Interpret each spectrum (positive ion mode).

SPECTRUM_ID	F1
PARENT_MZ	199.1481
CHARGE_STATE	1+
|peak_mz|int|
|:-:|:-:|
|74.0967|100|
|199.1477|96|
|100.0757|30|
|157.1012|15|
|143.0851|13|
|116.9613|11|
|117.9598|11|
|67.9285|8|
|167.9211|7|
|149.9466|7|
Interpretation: Ion formula C15H19+; adduct and structure open. This scan alone may not settle the call. Retention 6.2 min.

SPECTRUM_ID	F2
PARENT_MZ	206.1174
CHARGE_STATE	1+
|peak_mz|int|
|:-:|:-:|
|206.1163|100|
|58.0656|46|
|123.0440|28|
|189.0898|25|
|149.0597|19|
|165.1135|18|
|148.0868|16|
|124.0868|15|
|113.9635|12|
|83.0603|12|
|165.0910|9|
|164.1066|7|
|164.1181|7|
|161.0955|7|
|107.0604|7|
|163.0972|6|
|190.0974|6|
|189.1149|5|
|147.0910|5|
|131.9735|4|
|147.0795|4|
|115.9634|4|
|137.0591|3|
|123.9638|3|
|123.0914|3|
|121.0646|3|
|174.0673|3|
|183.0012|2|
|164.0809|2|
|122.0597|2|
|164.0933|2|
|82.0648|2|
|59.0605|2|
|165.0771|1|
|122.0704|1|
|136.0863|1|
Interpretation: Ion formula C12H16NO2+; adduct and structure open. Retention 11.8 min.

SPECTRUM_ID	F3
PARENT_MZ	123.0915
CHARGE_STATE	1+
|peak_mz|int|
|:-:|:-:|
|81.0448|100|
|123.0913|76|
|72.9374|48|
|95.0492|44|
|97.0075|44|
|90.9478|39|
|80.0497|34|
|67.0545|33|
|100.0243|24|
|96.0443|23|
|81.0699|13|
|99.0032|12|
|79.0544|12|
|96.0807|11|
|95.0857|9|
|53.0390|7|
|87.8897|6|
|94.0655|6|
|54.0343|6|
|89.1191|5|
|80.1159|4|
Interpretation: Ion formula probably C7H11N2+. Retention 0.8 min.

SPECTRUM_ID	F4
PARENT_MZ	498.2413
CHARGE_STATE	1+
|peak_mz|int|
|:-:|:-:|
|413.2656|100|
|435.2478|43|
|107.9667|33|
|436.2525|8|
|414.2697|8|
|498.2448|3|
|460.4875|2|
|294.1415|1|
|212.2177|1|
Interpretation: Formula candidates: C27H36N3O4S+ 0.19. Retention 5.4 min.

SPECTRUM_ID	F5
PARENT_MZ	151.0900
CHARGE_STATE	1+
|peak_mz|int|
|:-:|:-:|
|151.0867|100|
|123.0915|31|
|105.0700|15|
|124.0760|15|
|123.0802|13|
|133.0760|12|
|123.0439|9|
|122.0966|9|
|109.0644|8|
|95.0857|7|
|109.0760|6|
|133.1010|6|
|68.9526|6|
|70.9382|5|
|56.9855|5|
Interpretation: Not annotated. Retention 2.2 min.

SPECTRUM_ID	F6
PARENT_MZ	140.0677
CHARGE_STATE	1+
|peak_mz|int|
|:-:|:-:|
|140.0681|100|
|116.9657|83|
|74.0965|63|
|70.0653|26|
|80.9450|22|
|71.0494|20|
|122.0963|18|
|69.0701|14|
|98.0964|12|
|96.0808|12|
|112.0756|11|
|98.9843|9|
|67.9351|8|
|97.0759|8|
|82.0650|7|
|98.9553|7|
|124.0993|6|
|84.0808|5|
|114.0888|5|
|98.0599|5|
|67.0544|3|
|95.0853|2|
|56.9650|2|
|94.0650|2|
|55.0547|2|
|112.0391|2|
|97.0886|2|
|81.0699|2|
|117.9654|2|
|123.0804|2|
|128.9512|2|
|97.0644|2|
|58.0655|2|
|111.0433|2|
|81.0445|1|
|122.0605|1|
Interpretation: Ion formula probably C5H11NNaO2+. The call may need more than this one scan. Retention 0.8 min.

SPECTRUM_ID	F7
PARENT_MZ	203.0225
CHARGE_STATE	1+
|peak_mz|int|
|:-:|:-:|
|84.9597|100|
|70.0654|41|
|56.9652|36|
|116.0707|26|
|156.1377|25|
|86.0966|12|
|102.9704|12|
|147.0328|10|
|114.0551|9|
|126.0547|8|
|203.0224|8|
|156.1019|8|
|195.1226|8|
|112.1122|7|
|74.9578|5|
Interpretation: Precursor loses C6H10O4 to 56.9652. Low-mass fragments fit 126.0547 C6H8NO2+, 114.0551 C5H8NO2+, 70.0654 C4H8N+. Possible markers: 70.0654 (proline immonium). Retention 0.7 min.

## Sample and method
Organism: Mus musculus
Instrument: Q Exactive
Sample: method: C18 reverse phase, positive mode, Q Exactive; latitude and longitude as deposited: 42.06 N, 87.67 W; strain: C57BL/6N; material: stool; time: surgery; sleep: sleep deprivation; extract: methanol-water (1:1); treatment: BBS (control)
Study: ONR Primary - Stool
Tags: sleep, GNPS, ONR, Stool, Metabolomics
